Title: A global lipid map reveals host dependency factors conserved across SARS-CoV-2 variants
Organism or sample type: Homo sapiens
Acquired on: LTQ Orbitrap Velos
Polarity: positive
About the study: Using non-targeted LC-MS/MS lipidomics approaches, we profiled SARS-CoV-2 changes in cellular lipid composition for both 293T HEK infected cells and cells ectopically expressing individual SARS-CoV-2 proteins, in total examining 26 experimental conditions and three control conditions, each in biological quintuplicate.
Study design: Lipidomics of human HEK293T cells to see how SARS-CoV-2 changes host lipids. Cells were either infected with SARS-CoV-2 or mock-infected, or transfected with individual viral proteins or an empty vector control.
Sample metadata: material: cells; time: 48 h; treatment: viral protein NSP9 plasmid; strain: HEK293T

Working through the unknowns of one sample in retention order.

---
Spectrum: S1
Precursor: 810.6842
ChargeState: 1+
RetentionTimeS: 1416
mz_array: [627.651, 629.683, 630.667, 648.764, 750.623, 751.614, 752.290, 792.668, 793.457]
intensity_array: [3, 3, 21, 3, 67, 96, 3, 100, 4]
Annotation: Best ion formula, uncertain: C48H92NO8+.

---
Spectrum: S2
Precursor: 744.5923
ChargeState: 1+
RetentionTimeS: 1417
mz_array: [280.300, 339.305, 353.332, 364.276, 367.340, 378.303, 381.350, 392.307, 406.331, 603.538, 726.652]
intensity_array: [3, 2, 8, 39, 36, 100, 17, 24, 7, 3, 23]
annotation: [null, null, null, null, null, "C23H40NO3+", null, null, null, null, null]
Annotation: Best ion formula, uncertain: C42H83NO7P+. A better scan would help confirm this. Estimated probability 0.77.

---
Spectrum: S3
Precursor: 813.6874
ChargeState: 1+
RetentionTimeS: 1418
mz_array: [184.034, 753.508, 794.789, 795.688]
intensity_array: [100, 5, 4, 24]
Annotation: Best ion formula, uncertain: C47H94N2O6P+. A better scan would help confirm this. Much of the strong signal is not assigned to this ion.

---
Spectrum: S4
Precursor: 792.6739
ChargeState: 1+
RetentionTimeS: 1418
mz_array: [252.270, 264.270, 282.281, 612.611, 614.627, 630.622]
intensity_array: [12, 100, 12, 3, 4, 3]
annotation: ["C17H34N+", "C18H34N+", "C18H36NO+", null, "C42H80NO+", null]
Annotation: Probably HexCer 42:2;O2, C48H91NO8, as [M+H-H2O]+. Estimated probability 0.82.

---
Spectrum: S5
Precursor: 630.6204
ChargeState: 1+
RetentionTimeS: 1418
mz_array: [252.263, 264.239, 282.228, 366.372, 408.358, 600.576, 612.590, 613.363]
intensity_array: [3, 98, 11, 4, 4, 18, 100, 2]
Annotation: Best ion formula, uncertain: C42H80NO2+. A better scan would help confirm this.

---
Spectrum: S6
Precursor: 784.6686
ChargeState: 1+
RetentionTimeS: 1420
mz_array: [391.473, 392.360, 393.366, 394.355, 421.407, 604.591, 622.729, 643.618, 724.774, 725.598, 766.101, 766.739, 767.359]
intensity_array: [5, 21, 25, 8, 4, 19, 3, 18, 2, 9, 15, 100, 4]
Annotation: Best ion formula, uncertain: C46H90NO8+. A better scan would help confirm this. Much of the strong signal is not assigned to this ion.

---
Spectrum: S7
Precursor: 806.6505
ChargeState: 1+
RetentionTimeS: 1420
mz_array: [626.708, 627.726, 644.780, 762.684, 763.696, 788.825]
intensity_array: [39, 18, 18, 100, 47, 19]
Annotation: The ion is C46H89NNaO8+. This ion alone may not settle the call.

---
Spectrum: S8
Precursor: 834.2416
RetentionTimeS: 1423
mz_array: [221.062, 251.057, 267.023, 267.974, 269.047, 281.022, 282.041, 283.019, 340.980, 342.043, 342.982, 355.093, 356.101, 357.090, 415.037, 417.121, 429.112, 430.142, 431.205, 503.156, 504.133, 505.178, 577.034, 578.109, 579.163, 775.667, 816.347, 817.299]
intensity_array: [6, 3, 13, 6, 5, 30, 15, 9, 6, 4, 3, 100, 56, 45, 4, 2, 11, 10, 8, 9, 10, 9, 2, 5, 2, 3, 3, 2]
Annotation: Likely siloxane background ion. A better scan would help confirm this. Estimated probability 0.93.

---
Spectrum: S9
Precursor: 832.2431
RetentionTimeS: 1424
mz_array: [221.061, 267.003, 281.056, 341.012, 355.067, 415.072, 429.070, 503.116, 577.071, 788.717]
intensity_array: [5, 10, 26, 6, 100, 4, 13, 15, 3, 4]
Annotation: Likely siloxane background ion. Estimated probability 0.95.

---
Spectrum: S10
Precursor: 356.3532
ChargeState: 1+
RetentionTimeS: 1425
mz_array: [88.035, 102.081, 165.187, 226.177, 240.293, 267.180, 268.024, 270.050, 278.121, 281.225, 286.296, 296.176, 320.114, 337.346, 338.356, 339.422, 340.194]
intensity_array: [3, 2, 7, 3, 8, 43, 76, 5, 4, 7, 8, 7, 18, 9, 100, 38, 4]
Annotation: Best ion formula, uncertain: C22H46NO2+. Much of the strong signal is not assigned to this ion.

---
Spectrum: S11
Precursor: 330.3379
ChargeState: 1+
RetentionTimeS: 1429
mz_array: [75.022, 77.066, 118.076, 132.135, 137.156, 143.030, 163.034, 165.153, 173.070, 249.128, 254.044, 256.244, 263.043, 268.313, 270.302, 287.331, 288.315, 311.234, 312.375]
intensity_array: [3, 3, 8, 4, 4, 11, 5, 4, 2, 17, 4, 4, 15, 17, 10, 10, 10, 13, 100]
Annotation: Best ion formula, uncertain: C20H44NO2+. Much of the strong signal is not assigned to this ion.

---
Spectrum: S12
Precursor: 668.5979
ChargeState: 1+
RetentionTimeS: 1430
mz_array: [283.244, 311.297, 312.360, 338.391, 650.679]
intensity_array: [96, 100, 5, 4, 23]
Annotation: The ion is C42H79NNaO3+. This ion alone may not settle the call.

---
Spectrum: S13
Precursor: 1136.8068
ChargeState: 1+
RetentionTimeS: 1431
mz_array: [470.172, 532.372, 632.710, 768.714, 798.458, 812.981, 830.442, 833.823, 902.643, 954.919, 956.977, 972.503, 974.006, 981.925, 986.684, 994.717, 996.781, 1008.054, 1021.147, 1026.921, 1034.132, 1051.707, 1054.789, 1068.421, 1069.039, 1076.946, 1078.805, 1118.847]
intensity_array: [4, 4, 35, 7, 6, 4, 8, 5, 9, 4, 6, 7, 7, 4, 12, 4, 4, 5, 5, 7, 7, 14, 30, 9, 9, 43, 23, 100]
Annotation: Best ion formula, uncertain: C60H114NO18+. A better scan would help confirm this.

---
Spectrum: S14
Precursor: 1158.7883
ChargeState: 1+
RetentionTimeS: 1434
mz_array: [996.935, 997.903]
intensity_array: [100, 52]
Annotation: Best ion formula, uncertain: C60H113NNaO18+. This ion alone may not settle the call.

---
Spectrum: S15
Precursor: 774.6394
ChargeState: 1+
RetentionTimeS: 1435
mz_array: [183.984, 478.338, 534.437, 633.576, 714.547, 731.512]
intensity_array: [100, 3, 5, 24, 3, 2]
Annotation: Best ion formula, uncertain: C44H89NO7P+. A better scan would help confirm this. Much of the strong signal is not assigned to this ion.
